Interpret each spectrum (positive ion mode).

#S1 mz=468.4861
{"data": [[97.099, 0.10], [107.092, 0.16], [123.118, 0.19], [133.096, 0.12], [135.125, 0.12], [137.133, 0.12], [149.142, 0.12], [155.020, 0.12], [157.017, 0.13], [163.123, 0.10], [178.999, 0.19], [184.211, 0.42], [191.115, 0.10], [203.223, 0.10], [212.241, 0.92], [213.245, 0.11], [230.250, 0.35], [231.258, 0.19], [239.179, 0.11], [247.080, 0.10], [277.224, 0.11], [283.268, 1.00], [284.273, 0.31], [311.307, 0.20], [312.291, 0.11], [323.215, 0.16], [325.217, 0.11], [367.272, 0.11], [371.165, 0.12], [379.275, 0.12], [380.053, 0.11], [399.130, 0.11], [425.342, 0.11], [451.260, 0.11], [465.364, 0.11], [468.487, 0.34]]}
Low-mass fragments fit 137.133 C10H17+, 123.118 C9H15+, 97.099 C7H13+. RT = 9.0 min

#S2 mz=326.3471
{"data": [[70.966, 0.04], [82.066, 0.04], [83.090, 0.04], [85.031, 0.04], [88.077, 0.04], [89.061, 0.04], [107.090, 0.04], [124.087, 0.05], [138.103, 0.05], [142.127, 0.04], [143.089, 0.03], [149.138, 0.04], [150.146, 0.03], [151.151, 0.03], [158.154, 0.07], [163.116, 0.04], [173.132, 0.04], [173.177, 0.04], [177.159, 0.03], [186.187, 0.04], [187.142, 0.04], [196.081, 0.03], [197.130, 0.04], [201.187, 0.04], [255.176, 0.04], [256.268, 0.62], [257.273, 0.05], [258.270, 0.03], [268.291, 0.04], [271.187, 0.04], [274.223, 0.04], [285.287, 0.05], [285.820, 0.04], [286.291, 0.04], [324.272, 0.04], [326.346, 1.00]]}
Low-mass fragments fit 89.061 C4H9O2+, 88.077 C4H10NO+, 82.066 C5H8N+. RT = 9.0 min

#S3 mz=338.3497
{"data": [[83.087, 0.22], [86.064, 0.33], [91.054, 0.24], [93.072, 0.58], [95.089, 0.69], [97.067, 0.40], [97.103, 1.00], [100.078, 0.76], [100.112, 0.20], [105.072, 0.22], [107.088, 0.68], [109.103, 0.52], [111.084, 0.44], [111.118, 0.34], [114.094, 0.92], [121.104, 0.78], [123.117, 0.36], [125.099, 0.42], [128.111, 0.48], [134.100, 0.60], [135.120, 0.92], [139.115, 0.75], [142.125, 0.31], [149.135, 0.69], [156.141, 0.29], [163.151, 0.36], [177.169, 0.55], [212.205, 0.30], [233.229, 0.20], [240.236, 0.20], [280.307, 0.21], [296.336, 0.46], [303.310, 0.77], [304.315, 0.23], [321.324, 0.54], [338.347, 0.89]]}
Neutral losses: NH3 to 321.324, H2O + NH3 to 303.310, C2H2O to 296.336. Low-mass fragments fit 123.117 C9H15+, 111.118 C8H15+, 97.103 C7H13+. RT = 9.2 min

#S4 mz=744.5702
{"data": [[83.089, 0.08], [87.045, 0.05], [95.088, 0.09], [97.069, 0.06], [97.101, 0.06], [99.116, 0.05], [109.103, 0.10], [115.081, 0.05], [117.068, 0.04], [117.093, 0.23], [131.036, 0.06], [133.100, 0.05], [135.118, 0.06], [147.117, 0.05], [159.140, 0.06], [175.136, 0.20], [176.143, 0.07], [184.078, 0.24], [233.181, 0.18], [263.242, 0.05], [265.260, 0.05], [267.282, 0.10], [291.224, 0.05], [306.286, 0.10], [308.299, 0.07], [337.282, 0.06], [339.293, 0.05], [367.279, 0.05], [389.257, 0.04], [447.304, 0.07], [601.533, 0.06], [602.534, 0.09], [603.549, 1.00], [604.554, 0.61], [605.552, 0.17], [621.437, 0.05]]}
Neutral losses: C2H8NO4P to 603.549. Low-mass fragments fit 135.118 C10H15+, 97.101 C7H13+, 87.045 C4H7O2+. RT = 9.3 min

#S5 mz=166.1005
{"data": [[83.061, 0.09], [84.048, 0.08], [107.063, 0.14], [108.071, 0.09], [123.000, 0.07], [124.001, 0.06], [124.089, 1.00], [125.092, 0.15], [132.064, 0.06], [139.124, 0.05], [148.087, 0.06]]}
Neutral losses: C2H2O to 124.089. RT = 9.7 min

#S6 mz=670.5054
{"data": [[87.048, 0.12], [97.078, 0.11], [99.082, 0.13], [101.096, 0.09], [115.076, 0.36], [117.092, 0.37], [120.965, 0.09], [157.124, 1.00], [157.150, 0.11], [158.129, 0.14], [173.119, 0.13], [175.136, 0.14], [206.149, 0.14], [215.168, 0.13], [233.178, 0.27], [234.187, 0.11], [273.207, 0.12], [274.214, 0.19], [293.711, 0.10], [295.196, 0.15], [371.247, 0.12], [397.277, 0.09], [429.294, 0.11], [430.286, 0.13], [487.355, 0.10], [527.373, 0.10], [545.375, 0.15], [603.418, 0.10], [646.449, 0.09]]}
Low-mass fragments fit 117.092 C6H13O2+, 99.082 C6H11O+. RT = 9.7 min

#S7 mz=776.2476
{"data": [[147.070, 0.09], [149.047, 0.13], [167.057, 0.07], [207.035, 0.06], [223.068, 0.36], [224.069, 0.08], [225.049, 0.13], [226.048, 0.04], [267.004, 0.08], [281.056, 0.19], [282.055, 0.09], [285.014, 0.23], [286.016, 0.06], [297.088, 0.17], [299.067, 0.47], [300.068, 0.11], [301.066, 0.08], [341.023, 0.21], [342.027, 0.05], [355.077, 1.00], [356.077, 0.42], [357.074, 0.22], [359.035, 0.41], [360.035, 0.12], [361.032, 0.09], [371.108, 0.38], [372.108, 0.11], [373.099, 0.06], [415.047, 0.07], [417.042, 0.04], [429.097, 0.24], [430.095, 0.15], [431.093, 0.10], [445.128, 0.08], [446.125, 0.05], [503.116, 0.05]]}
Likely siloxane background ion. RT = 9.9 min

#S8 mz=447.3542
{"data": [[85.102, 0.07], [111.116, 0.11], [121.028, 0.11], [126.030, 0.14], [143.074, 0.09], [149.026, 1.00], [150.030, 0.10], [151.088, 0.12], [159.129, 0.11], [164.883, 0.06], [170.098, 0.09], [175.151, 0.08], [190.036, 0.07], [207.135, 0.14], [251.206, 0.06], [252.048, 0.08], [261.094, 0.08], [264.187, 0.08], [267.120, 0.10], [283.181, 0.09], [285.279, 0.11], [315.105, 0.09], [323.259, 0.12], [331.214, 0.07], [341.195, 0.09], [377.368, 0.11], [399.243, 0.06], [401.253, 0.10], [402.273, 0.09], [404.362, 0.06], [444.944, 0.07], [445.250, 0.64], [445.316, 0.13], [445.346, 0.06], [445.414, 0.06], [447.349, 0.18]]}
Low-mass fragments fit 111.116 C8H15+, 85.102 C6H13+. RT = 9.9 min

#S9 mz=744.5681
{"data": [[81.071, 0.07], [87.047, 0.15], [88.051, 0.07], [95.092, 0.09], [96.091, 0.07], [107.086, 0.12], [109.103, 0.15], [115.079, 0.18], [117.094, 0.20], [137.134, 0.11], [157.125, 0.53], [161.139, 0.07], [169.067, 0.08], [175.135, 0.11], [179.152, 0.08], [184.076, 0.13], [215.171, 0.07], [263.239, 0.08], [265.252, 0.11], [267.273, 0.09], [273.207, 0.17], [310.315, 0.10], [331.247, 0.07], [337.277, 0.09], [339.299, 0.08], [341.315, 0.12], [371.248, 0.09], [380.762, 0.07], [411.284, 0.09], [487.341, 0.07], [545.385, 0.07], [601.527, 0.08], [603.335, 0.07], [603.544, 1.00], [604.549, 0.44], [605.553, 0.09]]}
Neutral losses: C2H8NO4P to 603.544. Low-mass fragments fit 161.139 C6H17N4O+, 109.103 C8H13+, 107.086 C8H11+. RT = 9.9 min

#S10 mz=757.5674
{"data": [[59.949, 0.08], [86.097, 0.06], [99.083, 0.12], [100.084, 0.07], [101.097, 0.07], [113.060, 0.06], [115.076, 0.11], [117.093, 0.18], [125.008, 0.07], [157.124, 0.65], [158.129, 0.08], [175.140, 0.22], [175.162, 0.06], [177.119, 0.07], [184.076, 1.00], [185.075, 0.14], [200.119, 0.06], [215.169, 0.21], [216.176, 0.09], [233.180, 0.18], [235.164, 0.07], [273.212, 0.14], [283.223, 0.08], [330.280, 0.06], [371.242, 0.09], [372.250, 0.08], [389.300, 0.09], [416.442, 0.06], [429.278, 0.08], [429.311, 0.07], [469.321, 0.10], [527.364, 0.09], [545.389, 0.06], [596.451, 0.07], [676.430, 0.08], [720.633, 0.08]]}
Low-mass fragments fit 117.093 C6H13O2+, 86.097 C5H12N+. RT = 10.1 min

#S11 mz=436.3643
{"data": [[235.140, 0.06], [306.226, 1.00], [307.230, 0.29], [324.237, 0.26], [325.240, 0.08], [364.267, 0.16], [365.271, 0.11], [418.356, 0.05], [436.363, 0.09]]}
Ranked ion formulas (unconfirmed): C23H50NO6+ 0.74. Top candidate: [M+H]+ of C23H49NO6. RT = 10.1 min

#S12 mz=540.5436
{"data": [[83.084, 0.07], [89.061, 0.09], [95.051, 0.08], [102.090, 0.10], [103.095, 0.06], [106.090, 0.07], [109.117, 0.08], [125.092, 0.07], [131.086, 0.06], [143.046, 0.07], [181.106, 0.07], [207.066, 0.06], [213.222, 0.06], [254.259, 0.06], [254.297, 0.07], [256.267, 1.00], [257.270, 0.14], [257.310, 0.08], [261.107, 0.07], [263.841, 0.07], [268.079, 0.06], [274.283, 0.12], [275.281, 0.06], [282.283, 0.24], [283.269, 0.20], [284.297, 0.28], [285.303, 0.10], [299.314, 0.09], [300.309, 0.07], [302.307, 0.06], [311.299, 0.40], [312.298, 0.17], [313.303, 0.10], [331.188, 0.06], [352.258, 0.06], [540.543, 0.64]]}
Low-mass fragments fit 89.061 C4H9O2+, 83.084 C6H11+. RT = 10.2 min

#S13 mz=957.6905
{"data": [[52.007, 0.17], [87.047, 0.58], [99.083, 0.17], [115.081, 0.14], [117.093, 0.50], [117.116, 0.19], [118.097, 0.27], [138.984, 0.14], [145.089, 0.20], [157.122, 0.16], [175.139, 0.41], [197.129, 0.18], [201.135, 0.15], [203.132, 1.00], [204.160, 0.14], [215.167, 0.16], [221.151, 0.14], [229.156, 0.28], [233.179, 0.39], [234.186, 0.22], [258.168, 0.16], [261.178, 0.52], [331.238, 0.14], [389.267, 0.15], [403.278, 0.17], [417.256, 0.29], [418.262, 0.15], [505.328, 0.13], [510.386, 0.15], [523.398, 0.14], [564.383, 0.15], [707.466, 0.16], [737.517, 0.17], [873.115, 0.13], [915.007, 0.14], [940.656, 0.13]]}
Neutral losses: NH3 to 940.656. Low-mass fragments fit 118.097 C4H12N3O+. RT = 10.6 min

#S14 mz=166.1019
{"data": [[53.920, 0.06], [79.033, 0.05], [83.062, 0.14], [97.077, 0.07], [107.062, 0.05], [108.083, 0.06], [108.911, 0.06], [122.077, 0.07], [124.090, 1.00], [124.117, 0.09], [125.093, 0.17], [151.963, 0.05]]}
Neutral losses: C2H2O to 124.090. RT = 10.7 min

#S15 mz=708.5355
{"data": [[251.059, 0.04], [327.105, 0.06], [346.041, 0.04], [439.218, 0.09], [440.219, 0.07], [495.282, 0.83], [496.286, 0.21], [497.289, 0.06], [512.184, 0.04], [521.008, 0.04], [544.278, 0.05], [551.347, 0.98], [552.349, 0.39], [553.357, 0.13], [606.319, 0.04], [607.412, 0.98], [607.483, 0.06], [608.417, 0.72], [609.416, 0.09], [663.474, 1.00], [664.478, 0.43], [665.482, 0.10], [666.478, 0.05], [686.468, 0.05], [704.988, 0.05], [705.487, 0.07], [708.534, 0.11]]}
Ranked ion formulas (unconfirmed): C48H70NO3+ 0.12. Neutral losses: C2H7N to 663.474. RT = 11.0 min

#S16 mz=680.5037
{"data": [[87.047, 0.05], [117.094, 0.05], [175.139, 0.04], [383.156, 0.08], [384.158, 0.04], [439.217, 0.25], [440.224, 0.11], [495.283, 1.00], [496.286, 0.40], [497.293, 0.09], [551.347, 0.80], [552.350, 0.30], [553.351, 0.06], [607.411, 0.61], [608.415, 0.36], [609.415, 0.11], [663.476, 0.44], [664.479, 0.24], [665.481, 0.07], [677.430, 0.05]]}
Ranked ion formulas (unconfirmed): C46H66NO3+ 0.31. Neutral losses: NH3 to 663.476. RT = 11.0 min

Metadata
MS platform: maXis
Study design: Human breast milk was extracted with different solvents (methanol and ethanol at 50% and 80%) to compare extraction efficiency. Samples were analysed by C18 reversed-phase UHPLC-MS/MS in positive mode.
Method: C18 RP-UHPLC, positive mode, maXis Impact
Run type: blank
Title: Breast Milk metabolomics - Solvent Screen - take 2
